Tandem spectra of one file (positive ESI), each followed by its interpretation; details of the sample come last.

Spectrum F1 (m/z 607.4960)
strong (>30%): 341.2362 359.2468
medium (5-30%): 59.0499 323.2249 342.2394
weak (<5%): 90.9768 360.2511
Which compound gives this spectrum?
By mass alone: 59.0499 C3H7O+. Ranked ion formulas (unconfirmed): C36H68N2O3P+ 0.13. Observed at 39.0 min.

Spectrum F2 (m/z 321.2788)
strong (>30%): 67.0549 [C5H7+] 81.0704 [C6H9+] 95.0860 [C7H11+] 109.1014 [C8H13+] 292.8377
medium (5-30%): 69.0706 [C5H9+] 83.0860 [C6H11+] 93.0703 [C7H9+] 97.1016 [C7H13+] 107.0858 [C8H11+] 121.1014 [C9H13+] 123.1170 [C9H15+] 135.1169 [C10H15+] 137.1324 [C10H17+] 149.1324 [C11H17+] 159.1170 [C12H15+] 163.1118 [C11H15O+] 173.1324 [C13H17+] 177.1275 [C12H17O+] 271.2420 [C20H31+ (CH6O2 lost)] 289.2526 [C20H33O+ (CH4O lost)] 321.2787 [C21H37O2+ (precursor)]
Which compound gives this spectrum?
A weak lead: FA 20:2;O methyl ester, C21H38O3, [M+H-H2O]+. Observed at 39.0 min.

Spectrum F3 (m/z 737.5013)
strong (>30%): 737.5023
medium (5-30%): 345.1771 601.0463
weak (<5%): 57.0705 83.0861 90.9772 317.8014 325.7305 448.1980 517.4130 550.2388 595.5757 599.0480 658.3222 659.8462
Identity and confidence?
By mass alone: 83.0861 C6H11+, 57.0705 C4H9+. Observed at 39.0 min.

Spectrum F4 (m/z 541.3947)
strong (>30%): 59.0499 [C3H7O+]
medium (5-30%): 57.0342 [C3H5O+] 89.0603 [C4H9O2+] 90.9770 101.0601 [C5H9O2+] 117.0913 [C6H13O2+] 133.0863 [C6H13O3+] 349.1721 513.1005
weak (<5%): 57.0707 345.1771
Annotation?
Tentatively PPG (9), CC(O)COC(C)COC(C)COC(C)COC(C)COC(C)COC(C)COC(C)COC(C)CO (C27H56O10, [M+H]+). Observed at 39.0 min.
Possible structures for C27H56O10 [M+H]+ (probability): PPG (9), CC(O)COC(C)COC(C)COC(C)COC(C)COC(C)COC(C)COC(C)COC(C)CO (0.61) | other (0.39)

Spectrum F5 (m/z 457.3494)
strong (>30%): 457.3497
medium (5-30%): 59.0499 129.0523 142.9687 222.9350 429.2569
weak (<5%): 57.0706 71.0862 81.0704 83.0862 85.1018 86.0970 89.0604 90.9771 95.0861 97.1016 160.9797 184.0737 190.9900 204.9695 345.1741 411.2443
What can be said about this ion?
By mass alone: 97.1016 C7H13+, 95.0861 C7H11+, 89.0604 C4H9O2+, 86.0970 C5H12N+, 85.1018 C6H13+, 83.0862 C6H11+, 81.0704 C6H9+, 71.0862 C5H11+, 59.0499 C3H7O+, 57.0706 C4H9+. Commonly read as 89.0604 (polyethylene glycol unit), though other structures fit. Observed at 39.0 min.

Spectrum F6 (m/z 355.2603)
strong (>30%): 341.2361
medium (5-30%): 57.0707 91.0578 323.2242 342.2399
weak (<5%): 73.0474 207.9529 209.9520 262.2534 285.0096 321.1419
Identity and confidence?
Tentative composition C22H36NaO2+. This ion alone may not settle the call. Much of the strong signal is not assigned to this ion. Observed at 39.0 min.

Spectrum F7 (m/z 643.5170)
strong (>30%): 262.2529 [C18H32N+] 500.4828 [C34H62NO+]
medium (5-30%): 59.0499 [C3H7O+] 67.0548 [C5H7+] 81.0705 [C6H9+] 83.0860 [C6H11+] 95.0861 [C7H11+] 280.2630 341.2356 359.2446 501.4843 518.4941 [C34H64NO2+]
weak (<5%): 57.0706 69.0705 [C5H9+] 89.0601 109.1014 [C8H13+] 133.1014 256.2641 263.2560 359.1913 519.4960
What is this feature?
Tentatively CCCCCCCCCC=CCCC=CC(O)C(COP(=O)(O)CCN)NC(=O)CCCCCCCCCCCCCCC or a related isomer (C36H71N2O5P, [M+H]+). Observed at 39.0 min.
Possible structures for C36H71N2O5P [M+H]+ (probability): CCCCCCCCCC=CCCC=CC(O)C(COP(=O)(O)CCN)NC(=O)CCCCCCCCCCCCCCC (0.38) | other (0.62)

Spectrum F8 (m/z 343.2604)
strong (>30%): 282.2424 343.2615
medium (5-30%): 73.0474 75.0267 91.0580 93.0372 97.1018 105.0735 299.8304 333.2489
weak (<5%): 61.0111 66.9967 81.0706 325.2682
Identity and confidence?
Tentative composition C18H35N2O4+. This scan alone may not settle the call. Observed at 39.0 min.

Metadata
Species: Bathymodiolus azoricus
Mass spectrometer: Q Exactive
Study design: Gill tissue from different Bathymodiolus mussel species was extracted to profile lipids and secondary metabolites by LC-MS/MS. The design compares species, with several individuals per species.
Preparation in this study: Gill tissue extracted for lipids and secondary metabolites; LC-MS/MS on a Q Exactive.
This injection: material: gill tissue
Title: Bathymodiolus comp
